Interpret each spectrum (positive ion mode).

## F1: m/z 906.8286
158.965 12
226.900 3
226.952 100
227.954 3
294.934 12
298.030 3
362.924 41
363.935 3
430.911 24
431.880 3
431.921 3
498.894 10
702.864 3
Probably not a sample metabolite as such: salt cluster ion, C13H13O26Na14+. Retention time: 705 s.

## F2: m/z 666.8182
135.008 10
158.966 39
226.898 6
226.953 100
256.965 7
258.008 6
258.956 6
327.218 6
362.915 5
Likely inorganic or metal-containing ion. A better scan would help confirm this. Retention time: 707 s.

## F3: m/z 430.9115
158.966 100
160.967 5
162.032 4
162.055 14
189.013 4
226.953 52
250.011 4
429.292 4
Probably not a sample metabolite as such: salt cluster ion, C6O6F9Na4+. Retention time: 710 s.

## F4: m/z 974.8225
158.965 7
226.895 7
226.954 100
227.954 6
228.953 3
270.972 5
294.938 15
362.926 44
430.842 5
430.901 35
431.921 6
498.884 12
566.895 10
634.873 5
Ion formula probably C63H108NO6+. A better scan would help confirm this. Much of the strong signal is not assigned to this ion. Retention time: 720 s.

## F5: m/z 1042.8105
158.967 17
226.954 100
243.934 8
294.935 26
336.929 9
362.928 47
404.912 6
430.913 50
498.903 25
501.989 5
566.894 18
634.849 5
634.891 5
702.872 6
Probably not a sample metabolite as such: salt cluster ion, C15H11O26F6Na14+. Retention time: 728 s.

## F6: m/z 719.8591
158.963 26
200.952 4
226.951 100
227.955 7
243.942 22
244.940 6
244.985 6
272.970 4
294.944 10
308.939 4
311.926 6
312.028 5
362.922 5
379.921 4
Probably not a sample metabolite as such: salt cluster ion, C9H9NO21Na11+. A better scan would help confirm this. Retention time: 729 s.

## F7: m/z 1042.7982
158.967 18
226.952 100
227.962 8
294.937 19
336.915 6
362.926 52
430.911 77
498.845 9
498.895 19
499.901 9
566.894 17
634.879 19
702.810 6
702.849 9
Probably not a sample metabolite as such: salt cluster ion, C15H11O26F6Na14+. Retention time: 731 s.

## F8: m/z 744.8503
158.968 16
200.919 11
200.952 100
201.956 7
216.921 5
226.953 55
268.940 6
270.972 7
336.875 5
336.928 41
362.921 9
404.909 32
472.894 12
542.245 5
Probably not a sample metabolite as such: salt cluster ion, C8H13O22PNa11+. Retention time: 732 s.

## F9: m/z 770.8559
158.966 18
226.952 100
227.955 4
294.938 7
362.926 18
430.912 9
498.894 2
Probably not a sample metabolite as such: salt cluster ion, C11H7O18F6Na10+. A better scan would help confirm this. Retention time: 733 s.

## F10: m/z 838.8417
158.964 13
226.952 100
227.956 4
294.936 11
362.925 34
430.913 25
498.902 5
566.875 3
Probably not a sample metabolite as such: salt cluster ion, C12H8O20F6Na11+. Retention time: 733 s.

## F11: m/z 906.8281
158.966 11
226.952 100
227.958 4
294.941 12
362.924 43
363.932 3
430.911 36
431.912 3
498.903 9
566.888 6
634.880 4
Probably not a sample metabolite as such: salt cluster ion, C13H13O26Na14+. Retention time: 734 s.

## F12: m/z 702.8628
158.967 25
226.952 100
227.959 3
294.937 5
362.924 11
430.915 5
Probably not a sample metabolite as such: salt cluster ion, C7H14O21P2Na9+. A better scan would help confirm this. Retention time: 735 s.

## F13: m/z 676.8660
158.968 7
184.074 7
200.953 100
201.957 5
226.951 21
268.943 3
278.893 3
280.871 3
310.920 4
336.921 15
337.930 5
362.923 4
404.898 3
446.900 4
Likely inorganic or metal-containing ion. Retention time: 738 s.

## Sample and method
Source given for the study: animalia
MS platform: maXis
Preparation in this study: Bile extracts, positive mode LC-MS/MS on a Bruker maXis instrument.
Method: positive mode LC-MS/MS, maXis
Material: bile
Data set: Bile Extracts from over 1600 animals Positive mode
